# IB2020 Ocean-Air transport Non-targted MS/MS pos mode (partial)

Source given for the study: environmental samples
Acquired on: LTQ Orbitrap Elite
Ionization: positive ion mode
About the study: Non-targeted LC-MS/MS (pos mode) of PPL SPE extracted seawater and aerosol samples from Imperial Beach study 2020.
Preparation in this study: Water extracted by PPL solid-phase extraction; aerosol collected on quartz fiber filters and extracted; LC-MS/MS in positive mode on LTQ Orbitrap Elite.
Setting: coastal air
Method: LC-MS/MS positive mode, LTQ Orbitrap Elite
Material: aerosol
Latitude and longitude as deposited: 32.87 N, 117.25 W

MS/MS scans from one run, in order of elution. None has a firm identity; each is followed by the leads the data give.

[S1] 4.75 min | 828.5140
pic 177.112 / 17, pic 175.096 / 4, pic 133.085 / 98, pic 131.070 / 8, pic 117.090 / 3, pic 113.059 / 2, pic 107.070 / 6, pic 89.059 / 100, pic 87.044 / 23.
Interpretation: Likely OCCOCCOCCOCCOCCOCCOCCOCCOCCOCCOCCOCCOCCOCCOCCOCCOCCOCCO (C36H74O19, [M+NH4]+). Class: Organooxygen compounds. Confidence 0.70.
Peak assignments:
- 87.044 = C4H7O2+
- 89.059 = C4H9O2+
- 107.070 = C4H11O3+
- 131.070 = C6H11O3+
- 133.085 = C6H13O3+
- 175.096 = C8H15O4+
- 177.112 = C8H17O4+
Ranked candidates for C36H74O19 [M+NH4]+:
- OCCOCCOCCOCCOCCOCCOCCOCCOCCOCCOCCOCCOCCOCCOCCOCCOCCOCCO (0.70)
- other (0.30)

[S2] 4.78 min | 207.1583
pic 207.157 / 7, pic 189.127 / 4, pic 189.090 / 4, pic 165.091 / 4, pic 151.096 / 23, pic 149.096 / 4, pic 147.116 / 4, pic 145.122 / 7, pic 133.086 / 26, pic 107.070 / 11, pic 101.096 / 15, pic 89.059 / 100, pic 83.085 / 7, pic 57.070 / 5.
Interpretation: Tentatively Triethylene glycol monobutyl ether, CCCCOCCOCCOCCO (C10H22O4, [M+H]+). Class: Organooxygen compounds. Confidence 0.64.
Peak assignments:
- 57.070 = C4H9+ (C6H14O4 lost)
- 83.085 = C6H11+ (C4H12O4 lost)
- 89.059 = C4H9O2+ (C6H14O2 lost)
- 101.096 = C6H13O+ (C4H10O3 lost)
- 107.070 = C4H11O3+ (C6H12O lost)
- 133.086 = C6H13O3+ (C4H10O lost)
- 145.122 = C8H17O2+ (C2H6O2 lost)
- 151.096 = C6H15O4+ (C4H8 lost)
- 207.157 = C10H23O4+ (precursor)
Ranked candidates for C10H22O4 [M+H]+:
- Triethylene glycol monobutyl ether, CCCCOCCOCCOCCO (0.64)
- other (0.36)

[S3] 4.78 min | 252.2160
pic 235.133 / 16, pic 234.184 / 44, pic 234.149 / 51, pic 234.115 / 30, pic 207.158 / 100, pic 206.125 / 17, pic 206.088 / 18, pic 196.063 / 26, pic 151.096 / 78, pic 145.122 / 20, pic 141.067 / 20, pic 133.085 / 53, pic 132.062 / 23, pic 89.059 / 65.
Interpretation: Ion C12H30NO4+, likely [M+NH4]+ of C12H26O4; structure open.

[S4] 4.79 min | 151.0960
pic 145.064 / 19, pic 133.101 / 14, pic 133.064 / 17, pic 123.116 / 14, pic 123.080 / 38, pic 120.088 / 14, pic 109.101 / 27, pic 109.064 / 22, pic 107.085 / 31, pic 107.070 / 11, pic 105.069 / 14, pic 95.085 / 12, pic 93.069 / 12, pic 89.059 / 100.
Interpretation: The ion is C6H15O4+. May be an in-source fragment.

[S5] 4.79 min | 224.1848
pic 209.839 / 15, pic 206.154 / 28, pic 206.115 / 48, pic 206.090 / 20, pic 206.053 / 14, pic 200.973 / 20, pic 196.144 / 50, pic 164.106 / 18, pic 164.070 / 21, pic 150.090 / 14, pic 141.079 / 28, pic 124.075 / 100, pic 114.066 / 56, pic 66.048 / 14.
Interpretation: The ion is C10H26NO4+. This ion alone may not settle the call.

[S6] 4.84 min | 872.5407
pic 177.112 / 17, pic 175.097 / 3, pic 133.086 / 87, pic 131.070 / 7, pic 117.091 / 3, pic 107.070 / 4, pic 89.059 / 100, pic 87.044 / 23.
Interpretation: Likely OCCOCCOCCOCCOCCOCCOCCOCCOCCOCCOCCOCCOCCOCCOCCOCCOCCOCCOCCO (C38H78O20, [M+NH4]+). Class: Organooxygen compounds. Confidence 0.73.
Peak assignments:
- 87.044 = C4H7O2+
- 89.059 = C4H9O2+
- 131.070 = C6H11O3+
- 133.086 = C6H13O3+
- 177.112 = C8H17O4+
Ranked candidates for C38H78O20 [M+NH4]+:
- OCCOCCOCCOCCOCCOCCOCCOCCOCCOCCOCCOCCOCCOCCOCCOCCOCCOCCOCCO (0.73)
- other (0.27)

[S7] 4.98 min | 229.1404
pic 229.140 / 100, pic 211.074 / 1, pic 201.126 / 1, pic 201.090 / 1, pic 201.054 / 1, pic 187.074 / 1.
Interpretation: The ion is C10H22NaO4+. This ion alone may not settle the call.

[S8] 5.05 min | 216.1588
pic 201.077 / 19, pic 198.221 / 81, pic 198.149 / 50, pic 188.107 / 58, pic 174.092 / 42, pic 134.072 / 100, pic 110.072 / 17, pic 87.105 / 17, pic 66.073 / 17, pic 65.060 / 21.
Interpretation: Best ion formula, uncertain: C11H22NO3+.

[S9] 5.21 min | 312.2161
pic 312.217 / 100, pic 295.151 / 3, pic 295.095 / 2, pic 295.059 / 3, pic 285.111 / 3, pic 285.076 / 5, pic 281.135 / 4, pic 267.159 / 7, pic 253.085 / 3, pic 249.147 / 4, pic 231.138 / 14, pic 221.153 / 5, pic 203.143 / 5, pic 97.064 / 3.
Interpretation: Ion C17H30NO4+, likely [M+NH4]+ of C17H26O4; structure open. Confidence 0.71.
Peak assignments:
- 97.064 = C6H9O+
- 203.143 = C14H19O+ (C3H11NO3 lost)
- 221.153 = C14H21O2+ (C3H9NO2 lost)
- 231.138 = C15H19O2+ (C2H11NO2 lost)
- 249.147 = C15H21O3+ (C2H9NO lost)
- 267.159 = C15H23O4+ (C2H7N lost)
- 312.217 = C17H30NO4+ (precursor)

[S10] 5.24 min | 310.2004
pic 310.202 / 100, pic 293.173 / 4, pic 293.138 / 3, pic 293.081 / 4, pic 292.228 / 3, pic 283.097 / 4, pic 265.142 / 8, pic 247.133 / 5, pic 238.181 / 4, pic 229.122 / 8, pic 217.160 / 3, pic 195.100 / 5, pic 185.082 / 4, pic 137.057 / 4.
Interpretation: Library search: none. Formula: undetermined. Precursor loses NH3 to 293.173, C2H7N to 265.142.

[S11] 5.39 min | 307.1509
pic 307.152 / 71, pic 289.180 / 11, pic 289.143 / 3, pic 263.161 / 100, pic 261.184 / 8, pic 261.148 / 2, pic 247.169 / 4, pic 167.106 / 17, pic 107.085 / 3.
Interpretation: Ion C15H24NaO5+, likely [M+Na]+ of C15H24O5; structure open. Confidence 0.79.
Peak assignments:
- 167.106 = C10H15O2+ (C5H9NaO3 lost)
- 263.161 = C14H24NaO3+ (CO2 lost)
- 307.152 = C15H24NaO5+ (precursor)

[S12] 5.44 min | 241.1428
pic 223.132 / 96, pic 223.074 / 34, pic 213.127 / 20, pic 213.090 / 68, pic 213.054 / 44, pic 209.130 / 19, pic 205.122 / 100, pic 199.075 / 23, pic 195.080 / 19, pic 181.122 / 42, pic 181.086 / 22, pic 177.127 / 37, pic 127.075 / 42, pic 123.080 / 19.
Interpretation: Ion C13H21O4+, likely [M+H]+ of C13H20O4; structure open. Confidence 0.78.
Peak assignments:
- 123.080 = C8H11O+ (C5H10O3 lost)
- 127.075 = C7H11O2+ (C6H10O2 lost)
- 177.127 = C12H17O+ (CH2O2 + H2O lost)
- 181.086 = C10H13O3+ (C3H8O lost)
- 181.122 = C11H17O2+ (C2H4O2 lost)
- 205.122 = C13H17O2+ (2 H2O lost)
- 223.132 = C13H19O3+ (H2O lost)

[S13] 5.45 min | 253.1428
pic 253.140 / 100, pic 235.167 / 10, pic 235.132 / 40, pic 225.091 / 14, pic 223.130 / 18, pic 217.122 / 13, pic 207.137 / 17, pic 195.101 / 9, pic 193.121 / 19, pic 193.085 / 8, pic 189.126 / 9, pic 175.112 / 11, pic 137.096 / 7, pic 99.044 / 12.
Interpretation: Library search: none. Formula: undetermined. Precursor loses H2O to 235.132, 2 H2O to 217.122, CH2O2 to 207.137, C2H4O2 to 193.121. Fragments with one fitting formula: 137.096 C9H13O+, 99.044 C5H7O2+.

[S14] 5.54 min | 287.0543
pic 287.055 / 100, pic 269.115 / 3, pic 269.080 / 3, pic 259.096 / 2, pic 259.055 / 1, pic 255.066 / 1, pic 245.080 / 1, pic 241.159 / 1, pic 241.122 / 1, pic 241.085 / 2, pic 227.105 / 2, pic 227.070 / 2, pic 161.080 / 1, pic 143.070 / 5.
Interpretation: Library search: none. Formula: undetermined. Fragments with one fitting formula: 143.070 C7H11O3+.

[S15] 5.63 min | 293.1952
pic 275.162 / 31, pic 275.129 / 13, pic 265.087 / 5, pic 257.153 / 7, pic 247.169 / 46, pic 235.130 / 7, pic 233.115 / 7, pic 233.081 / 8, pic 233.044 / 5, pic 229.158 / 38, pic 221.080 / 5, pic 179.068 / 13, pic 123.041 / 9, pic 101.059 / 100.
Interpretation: The ion is C14H29O6+.
